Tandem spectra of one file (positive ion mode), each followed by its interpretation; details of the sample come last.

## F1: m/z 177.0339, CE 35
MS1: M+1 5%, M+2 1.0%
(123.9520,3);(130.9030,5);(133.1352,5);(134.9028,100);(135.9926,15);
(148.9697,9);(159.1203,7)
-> Likely inorganic or metal-containing ion. A better scan would help confirm this. RT = 9.5 min

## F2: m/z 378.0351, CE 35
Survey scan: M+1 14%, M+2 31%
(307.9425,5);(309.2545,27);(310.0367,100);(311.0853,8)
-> Likely inorganic or metal-containing ion. A better scan would help confirm this. RT = 9.5 min

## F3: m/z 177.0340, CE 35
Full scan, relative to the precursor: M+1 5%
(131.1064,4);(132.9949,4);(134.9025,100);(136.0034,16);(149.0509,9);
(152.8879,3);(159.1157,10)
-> Likely inorganic or metal-containing ion. A better scan would help confirm this. RT = 9.5 min

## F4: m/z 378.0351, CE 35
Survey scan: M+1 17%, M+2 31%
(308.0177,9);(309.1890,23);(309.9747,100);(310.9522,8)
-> Likely inorganic or metal-containing ion. RT = 9.5 min

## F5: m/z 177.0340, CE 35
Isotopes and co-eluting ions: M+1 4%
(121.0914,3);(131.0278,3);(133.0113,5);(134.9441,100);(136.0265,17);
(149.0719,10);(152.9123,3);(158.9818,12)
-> Likely inorganic or metal-containing ion. RT = 9.5 min

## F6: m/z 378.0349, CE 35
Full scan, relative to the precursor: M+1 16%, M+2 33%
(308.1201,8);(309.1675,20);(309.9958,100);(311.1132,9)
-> Likely inorganic or metal-containing ion. A better scan would help confirm this. RT = 9.5 min

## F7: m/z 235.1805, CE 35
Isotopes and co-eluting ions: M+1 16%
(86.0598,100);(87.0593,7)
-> Ion formula probably C14H23N2O+. RT = 9.6 min.
Annotated peaks: 86.0598: C4H8NO+

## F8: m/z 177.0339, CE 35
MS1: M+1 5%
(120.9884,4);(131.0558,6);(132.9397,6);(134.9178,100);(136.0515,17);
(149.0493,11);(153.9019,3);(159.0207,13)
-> Likely inorganic or metal-containing ion. RT = 9.6 min

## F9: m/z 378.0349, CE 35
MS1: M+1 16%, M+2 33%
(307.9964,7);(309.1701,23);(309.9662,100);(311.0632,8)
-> Likely inorganic or metal-containing ion. RT = 9.6 min

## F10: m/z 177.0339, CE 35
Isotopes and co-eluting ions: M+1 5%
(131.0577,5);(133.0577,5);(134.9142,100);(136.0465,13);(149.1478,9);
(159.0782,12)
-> Likely inorganic or metal-containing ion. A better scan would help confirm this. RT = 9.6 min

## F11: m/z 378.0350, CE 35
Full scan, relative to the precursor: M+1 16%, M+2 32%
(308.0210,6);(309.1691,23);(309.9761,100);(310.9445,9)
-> Likely inorganic or metal-containing ion. RT = 9.6 min

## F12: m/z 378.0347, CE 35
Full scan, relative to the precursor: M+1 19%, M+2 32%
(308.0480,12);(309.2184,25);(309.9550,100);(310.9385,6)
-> Likely inorganic or metal-containing ion. A better scan would help confirm this. RT = 9.7 min

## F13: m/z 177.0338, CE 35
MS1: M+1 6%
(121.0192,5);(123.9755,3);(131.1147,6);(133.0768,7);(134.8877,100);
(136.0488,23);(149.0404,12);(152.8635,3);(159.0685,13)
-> Likely inorganic or metal-containing ion. A better scan would help confirm this. RT = 9.7 min

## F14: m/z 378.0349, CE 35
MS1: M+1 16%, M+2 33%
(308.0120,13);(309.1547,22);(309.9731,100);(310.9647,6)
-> Likely inorganic or metal-containing ion. RT = 9.7 min

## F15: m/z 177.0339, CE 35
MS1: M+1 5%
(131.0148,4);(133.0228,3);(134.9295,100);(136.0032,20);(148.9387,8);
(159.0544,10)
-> Likely inorganic or metal-containing ion. A better scan would help confirm this. RT = 9.7 min

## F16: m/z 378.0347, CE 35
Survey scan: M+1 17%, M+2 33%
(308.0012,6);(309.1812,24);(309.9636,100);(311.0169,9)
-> Likely inorganic or metal-containing ion. RT = 9.7 min

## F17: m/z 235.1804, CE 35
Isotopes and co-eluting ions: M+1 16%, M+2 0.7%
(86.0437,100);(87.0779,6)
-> Ion formula probably C14H23N2O+. Some main peaks are unassigned, so the spectrum may be mixed. RT = 9.7 min

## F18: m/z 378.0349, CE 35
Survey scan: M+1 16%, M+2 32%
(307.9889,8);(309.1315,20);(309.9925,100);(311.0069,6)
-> Likely inorganic or metal-containing ion. A better scan would help confirm this. RT = 9.8 min

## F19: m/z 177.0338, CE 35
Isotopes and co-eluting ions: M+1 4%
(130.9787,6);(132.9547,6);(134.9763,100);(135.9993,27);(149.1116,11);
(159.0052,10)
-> Likely inorganic or metal-containing ion. A better scan would help confirm this. RT = 9.8 min

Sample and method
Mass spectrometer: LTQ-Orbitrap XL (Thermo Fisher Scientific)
This injection: a blank or control run
Dataset: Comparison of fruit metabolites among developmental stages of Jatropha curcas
